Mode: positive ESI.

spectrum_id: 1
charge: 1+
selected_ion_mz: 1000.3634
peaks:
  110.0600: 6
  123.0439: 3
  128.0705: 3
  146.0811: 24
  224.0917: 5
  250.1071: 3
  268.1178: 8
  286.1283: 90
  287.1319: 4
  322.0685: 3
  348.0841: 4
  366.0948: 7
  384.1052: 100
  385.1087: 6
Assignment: Low-mass fragments fit 146.0811 C6H12NO3+, 110.0600 C6H8NO+. No confident formula. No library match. It comes off at 3.0 min.

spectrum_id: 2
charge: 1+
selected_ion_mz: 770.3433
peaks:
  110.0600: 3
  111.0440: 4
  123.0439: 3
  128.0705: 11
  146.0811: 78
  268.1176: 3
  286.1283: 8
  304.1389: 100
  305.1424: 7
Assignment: Low-mass fragments fit 146.0811 C6H12NO3+, 128.0705 C6H10NO2+. No confident formula. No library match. It comes off at 3.0 min.

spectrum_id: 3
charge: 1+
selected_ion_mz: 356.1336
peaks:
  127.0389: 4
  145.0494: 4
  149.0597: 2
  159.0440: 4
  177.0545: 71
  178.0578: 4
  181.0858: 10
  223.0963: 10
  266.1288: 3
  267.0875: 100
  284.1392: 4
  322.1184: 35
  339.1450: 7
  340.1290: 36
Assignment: Likely formula C16H18O8 ([M+NH4]+, ion C16H22NO8+). It comes off at 3.1 min.

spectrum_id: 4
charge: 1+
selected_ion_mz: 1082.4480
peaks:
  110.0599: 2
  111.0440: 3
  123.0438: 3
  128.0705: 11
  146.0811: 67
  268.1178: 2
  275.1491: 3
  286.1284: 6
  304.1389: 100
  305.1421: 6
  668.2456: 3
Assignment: Low-mass fragments fit 146.0811 C6H12NO3+, 128.0705 C6H10NO2+. No confident formula. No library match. It comes off at 3.1 min.

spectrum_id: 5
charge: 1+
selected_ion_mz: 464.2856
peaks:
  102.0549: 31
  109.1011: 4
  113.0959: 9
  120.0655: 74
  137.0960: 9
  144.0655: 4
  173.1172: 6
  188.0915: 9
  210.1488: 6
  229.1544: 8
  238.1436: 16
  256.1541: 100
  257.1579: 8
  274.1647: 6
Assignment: Formula candidates: C22H42NO9+, score 0.65. If C22H42NO9+: fragments: 274.1647 C13H24NO5+, 256.1541 C13H22NO4+, 238.1436 C13H20NO3+, 210.1488 C12H20NO2+, 188.0915 C8H14NO4+, 173.1172 C9H17O3+, 137.0960 C9H13O+, 113.0959 C7H13O+, 109.1011 C8H13+. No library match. It comes off at 3.2 min.

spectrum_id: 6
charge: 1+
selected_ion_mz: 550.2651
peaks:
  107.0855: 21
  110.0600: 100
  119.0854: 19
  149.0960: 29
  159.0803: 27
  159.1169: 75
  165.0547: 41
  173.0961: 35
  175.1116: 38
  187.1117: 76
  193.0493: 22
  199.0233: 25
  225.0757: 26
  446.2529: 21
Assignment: Formula candidates: C28H40NO10+, score 0.52. Top candidate: [M+NH4]+ of C28H36O10. If C28H40NO10+: peaks explained: 446.2529 C25H36NO6+, 225.0757 C11H13O5+, 199.0233 C8H7O6+, 193.0493 C10H9O4+, 187.1117 C13H15O+, 175.1116 C12H15O+, 173.0961 C12H13O+, 165.0547 C9H9O3+, 159.1169 C12H15+, 159.0803 C11H11O+, 149.0960 C10H13O+, 119.0854 C9H11+, 107.0855 C8H11+. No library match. It comes off at 3.2 min.

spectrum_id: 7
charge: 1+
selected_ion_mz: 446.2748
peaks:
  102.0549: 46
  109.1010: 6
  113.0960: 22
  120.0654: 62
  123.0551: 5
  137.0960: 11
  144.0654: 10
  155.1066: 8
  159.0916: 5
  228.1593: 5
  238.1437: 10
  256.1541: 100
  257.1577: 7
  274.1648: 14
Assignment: Formula candidates: C22H40NO8+, score 0.63. If C22H40NO8+: main product ions: 274.1648 C13H24NO5+, 256.1541 C13H22NO4+, 238.1437 C13H20NO3+, 228.1593 C12H22NO3+, 155.1066 C9H15O2+, 137.0960 C9H13O+, 113.0960 C7H13O+, 109.1010 C8H13+. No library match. It comes off at 3.2 min.

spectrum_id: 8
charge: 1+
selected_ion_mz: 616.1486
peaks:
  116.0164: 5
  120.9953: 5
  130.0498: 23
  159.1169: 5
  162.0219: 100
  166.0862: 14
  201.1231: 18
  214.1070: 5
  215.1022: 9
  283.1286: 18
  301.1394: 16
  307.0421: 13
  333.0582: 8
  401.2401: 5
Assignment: Low-mass fragments fit 166.0862 C9H12NO2+, 130.0498 C5H8NO3+. No confident formula. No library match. It comes off at 3.3 min.

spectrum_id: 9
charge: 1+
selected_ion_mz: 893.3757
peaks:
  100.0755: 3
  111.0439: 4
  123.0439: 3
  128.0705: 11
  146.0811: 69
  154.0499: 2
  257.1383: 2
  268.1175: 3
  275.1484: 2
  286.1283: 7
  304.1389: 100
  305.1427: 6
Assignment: Low-mass fragments fit 146.0811 C6H12NO3+, 128.0705 C6H10NO2+. No confident formula. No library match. It comes off at 3.3 min.

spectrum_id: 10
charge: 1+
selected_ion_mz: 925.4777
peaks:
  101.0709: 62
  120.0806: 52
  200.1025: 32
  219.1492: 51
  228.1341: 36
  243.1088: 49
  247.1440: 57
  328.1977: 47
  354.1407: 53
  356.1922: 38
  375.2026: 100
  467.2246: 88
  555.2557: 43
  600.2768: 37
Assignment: Low-mass fragments fit 120.0806 C8H10N+, 101.0709 C4H9N2O+. Possible markers: 120.0806 (phenylalanine immonium). No confident formula. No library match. It comes off at 3.4 min.

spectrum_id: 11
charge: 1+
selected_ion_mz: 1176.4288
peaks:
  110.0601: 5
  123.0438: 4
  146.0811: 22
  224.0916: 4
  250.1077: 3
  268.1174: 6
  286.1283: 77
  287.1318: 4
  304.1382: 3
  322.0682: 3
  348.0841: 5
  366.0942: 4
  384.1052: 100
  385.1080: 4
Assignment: Low-mass fragments fit 146.0811 C6H12NO3+, 110.0601 C6H8NO+. No confident formula. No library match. It comes off at 3.4 min.

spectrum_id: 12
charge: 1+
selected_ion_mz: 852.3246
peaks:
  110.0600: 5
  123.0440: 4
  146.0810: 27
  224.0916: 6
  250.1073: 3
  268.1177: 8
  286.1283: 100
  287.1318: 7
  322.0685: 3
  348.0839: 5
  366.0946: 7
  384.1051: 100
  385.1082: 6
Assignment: Low-mass fragments fit 146.0810 C6H12NO3+, 110.0600 C6H8NO+. No confident formula. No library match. It comes off at 3.4 min.

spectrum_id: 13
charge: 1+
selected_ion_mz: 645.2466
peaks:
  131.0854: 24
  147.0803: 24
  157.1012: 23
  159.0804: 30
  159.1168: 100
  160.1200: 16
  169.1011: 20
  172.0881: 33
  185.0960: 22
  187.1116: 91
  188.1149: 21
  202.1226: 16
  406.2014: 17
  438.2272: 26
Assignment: Low-mass fragments fit 169.1011 C13H13+, 159.1168 C12H15+, 157.1012 C12H13+, 131.0854 C10H11+. No confident formula. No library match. It comes off at 3.5 min.

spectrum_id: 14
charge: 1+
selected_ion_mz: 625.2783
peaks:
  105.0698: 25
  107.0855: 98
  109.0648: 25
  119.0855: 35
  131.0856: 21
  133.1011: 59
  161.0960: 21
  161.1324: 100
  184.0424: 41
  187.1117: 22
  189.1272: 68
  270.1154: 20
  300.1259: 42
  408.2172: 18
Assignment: Low-mass fragments fit 161.1324 C12H17+, 133.1011 C10H13+, 131.0856 C10H11+, 119.0855 C9H11+, 109.0648 C7H9O+, 107.0855 C8H11+, 105.0698 C8H9+. Formula candidates: C30H45N2O10S+, score 0.29. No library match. It comes off at 3.5 min.

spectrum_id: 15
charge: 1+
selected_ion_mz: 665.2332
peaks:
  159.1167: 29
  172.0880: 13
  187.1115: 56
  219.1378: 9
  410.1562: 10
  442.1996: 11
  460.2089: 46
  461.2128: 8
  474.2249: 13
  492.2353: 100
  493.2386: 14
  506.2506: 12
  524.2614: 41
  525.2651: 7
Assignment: Low-mass fragments fit 159.1167 C12H15+. Formula candidates: C26H41N4O14S+, score 0.17. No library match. It comes off at 3.5 min.

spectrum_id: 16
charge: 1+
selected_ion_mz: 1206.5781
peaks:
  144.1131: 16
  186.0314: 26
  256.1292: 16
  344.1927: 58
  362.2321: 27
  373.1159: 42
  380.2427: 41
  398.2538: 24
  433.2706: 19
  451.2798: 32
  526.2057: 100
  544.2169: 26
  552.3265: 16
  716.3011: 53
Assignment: Low-mass fragments fit 144.1131 C6H14N3O+. No confident formula. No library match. It comes off at 3.5 min.

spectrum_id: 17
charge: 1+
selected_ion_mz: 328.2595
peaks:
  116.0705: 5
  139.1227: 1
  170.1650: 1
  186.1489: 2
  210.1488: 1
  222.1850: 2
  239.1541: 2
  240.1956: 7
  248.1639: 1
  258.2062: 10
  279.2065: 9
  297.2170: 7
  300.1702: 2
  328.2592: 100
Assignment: Mass differences fit CH5N to 297.2170. Low-mass fragments fit 170.1650 C9H20N3+, 139.1227 C8H15N2+, 116.0705 C5H10NO2+. Formula candidates: C17H34N3O3+, score 0.22. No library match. It comes off at 3.6 min.

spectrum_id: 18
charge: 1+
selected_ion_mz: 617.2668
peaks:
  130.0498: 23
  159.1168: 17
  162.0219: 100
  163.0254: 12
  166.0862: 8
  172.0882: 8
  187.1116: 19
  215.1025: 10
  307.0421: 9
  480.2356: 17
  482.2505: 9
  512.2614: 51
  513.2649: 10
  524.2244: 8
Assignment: Low-mass fragments fit 166.0862 C9H12NO2+, 159.1168 C12H15+, 130.0498 C5H8NO3+. No confident formula. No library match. It comes off at 3.6 min.

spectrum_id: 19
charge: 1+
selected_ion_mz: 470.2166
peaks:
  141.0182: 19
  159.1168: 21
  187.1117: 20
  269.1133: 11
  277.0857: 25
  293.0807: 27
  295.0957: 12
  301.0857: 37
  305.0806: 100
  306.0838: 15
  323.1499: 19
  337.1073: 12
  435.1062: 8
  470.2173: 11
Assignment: Tentative composition C26H32NO7+. This ion alone may not settle the call. It comes off at 3.6 min.

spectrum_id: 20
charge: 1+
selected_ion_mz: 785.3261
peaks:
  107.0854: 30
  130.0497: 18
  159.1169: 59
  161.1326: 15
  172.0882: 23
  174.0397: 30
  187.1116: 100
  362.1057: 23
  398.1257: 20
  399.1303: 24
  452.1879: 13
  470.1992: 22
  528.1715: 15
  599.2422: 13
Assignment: Low-mass fragments fit 174.0397 C6H8NO5+, 161.1326 C12H17+, 159.1169 C12H15+, 130.0497 C5H8NO3+, 107.0854 C8H11+. No confident formula. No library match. It comes off at 3.6 min.

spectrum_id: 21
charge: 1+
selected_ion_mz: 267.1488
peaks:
  120.0806: 4
  123.0803: 13  # C8H11O+
  158.0963: 4  # C11H12N+
  169.0855: 7
  186.0913: 45  # C12H12NO+ loss of C5H7N
  198.1280: 5  # C14H16N+ loss of C3H3NO
  209.1169: 4
  214.0861: 100
  215.0897: 6
  225.1385: 56  # C15H17N2+ loss of C2H2O
  226.1417: 5
  227.1754: 8
  250.1226: 6  # C17H16NO+ loss of NH3
  267.1480: 29  # C17H19N2O+ (precursor)
Assignment: Tentative composition C17H19N2O+. Confidence 0.63. It comes off at 3.6 min.

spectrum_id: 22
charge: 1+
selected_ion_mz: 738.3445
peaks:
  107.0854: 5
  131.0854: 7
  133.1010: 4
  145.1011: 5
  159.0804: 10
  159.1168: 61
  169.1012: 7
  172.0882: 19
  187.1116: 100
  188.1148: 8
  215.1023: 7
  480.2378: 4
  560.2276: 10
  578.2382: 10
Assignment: Low-mass fragments fit 169.1012 C13H13+, 159.1168 C12H15+, 145.1011 C11H13+, 131.0854 C10H11+, 107.0854 C8H11+. No confident formula. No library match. It comes off at 3.7 min.

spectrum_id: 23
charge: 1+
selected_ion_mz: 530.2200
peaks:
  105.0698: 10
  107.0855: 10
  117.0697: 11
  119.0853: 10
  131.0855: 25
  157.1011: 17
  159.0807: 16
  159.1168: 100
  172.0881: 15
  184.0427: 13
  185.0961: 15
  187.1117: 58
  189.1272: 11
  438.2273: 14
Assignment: Low-mass fragments fit 159.1168 C12H15+, 157.1011 C12H13+, 131.0855 C10H11+, 119.0853 C9H11+, 117.0697 C9H9+, 107.0855 C8H11+, 105.0698 C8H9+. Formula candidates: C28H36NO7S+, score 0.32. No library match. It comes off at 3.7 min.

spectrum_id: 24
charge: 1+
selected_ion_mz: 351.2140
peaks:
  101.0596: 1  # C5H9O2+
  233.1510: 13  # C13H22NaO2+
  234.1544: 1
  351.2140: 100  # C18H32NaO5+ (precursor)
Assignment: Tentative composition C18H32NaO5+. Confidence 0.89. It comes off at 3.7 min.

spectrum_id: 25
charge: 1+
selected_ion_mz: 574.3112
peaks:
  107.0854: 10  # C8H11+
  131.0854: 10  # C10H11+
  159.0807: 14  # C11H11O+
  159.1168: 50  # C12H15+
  187.1116: 60  # C13H15O+
  215.1386: 11  # C10H19N2O3+
  347.1599: 32  # C18H23N2O5+
  431.2326: 40  # C27H31N2O3+
  449.2431: 56  # C27H33N2O4+
  450.2463: 10
  463.2574: 19  # C28H35N2O4+
  481.2696: 100  # C28H37N2O5+ loss of C2H7NO3
  482.2732: 11
  513.2954: 11  # C29H41N2O6+ loss of CH3NO2
Assignment: Tentatively C=CCNc1c(O)cc2c(O)c1CCCC(OC)C(O)C(C)C=C(C)C(OC(N)=O)C(OC)C=CC=C(C)C(=O)N2 or a related isomer (C30H43N3O8, [M+H]+). Confidence 0.50. It comes off at 3.8 min.

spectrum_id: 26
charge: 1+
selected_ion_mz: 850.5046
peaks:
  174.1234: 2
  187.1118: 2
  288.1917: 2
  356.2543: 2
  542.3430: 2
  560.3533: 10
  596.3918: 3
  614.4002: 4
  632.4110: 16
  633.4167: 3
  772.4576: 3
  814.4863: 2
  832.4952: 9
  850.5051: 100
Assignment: Mass differences fit H2O to 832.4952, C6H6 to 772.4576. Low-mass fragments fit 174.1234 C7H16N3O2+. No confident formula. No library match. It comes off at 3.8 min.

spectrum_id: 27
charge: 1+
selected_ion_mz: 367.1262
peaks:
  101.0598: 1  # C5H9O2+
  115.0752: 1  # C6H11O2+
  117.0545: 9  # C5H9O3+
  166.0861: 6  # C9H12NO2+
  167.0896: 1
  169.0859: 1  # C9H13O3+
  214.1224: 6  # C14H16NO+
  216.1019: 5  # C13H14NO2+
  279.1101: 15  # C15H16N2NaO2+ loss of C3H4O3
  280.0947: 1  # C15H15NNaO3+ loss of C3H5NO2
  280.1135: 1
  296.1273: 1  # C18H18NO3+ loss of H2NNaO2
  325.1155: 1  # C16H18N2NaO4+ loss of C2H2O
  367.1263: 100  # C18H20N2NaO5+ (precursor)
Assignment: Tentative composition C18H20N2NaO5+. This ion alone may not settle the call. Confidence 0.82. It comes off at 3.8 min.

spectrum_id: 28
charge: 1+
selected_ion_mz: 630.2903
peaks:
  105.0698: 15  # C8H9+
  107.0855: 100  # C8H11+
  119.0855: 22  # C9H11+
  131.0855: 15  # C10H11+
  133.1011: 12  # C10H13+
  147.1168: 7  # C11H15+
  159.1168: 5  # C12H15+
  161.0961: 13  # C11H13O+
  161.1324: 61  # C12H17+
  171.1167: 7  # C13H15+
  176.0376: 7
  187.1116: 5  # C13H15O+
  189.1273: 65  # C13H17O+
  283.1287: 5
Assignment: Tentative composition C33H44NO11+. Confidence 0.53. It comes off at 3.8 min.

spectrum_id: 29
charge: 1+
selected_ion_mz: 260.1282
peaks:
  100.0393: 13  # C4H6NO2+
  102.0913: 15  # C5H12NO+
  123.0803: 13  # C8H11O+
  162.1277: 33  # C11H16N+ loss of C4H2O3
  165.0909: 12  # C10H13O2+ loss of C5H5NO
  172.1120: 31  # C12H14N+ loss of C3H4O3
  186.0549: 11  # C11H8NO2+ loss of C4H10O
  201.1230: 35
  214.1225: 100  # C14H16NO+ loss of CH2O2
  218.1175: 51  # C13H16NO2+ loss of C2H2O
  225.1484: 17
  242.0808: 14
  242.1173: 24  # C15H16NO2+ loss of H2O
  260.1279: 55  # C15H18NO3+ (precursor)
Assignment: Likely formula C15H17NO3 ([M+H]+, ion C15H18NO3+). Confidence 0.87. It comes off at 3.9 min.

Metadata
Species: Streptomyces sp.
Mass spectrometer: Q Exactive
Material: culture extract
Method: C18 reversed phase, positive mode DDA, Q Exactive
Extract: methanol
Medium: ISP-2 agar
Time: 14 days
Data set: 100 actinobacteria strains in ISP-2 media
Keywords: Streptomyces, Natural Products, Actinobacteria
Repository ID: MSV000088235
